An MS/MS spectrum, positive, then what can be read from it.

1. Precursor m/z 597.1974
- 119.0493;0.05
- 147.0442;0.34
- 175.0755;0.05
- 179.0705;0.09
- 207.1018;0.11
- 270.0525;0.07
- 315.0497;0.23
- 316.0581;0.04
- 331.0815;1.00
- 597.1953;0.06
Ion formula probably C31H33O12+. Observed at 666 s.
Annotated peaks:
  119.0493 C8H7O+
  147.0442 C9H7O2+
  175.0755 C11H11O2+
  179.0705 C10H11O3+
  207.1018 C12H15O3+
  315.0497 C16H11O7+
  331.0815 C17H15O7+
  597.1953 C31H33O12+ precursor

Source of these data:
Study organism: Solanum lycopersicum
MS platform: Q Exactive
Study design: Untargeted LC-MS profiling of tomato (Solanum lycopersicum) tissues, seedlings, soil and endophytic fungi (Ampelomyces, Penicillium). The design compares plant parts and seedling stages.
Material: soil
Method: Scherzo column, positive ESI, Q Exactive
Extract: methanol-water (1:1)
Project: Tomato Endophyte Positive Mode
MassIVE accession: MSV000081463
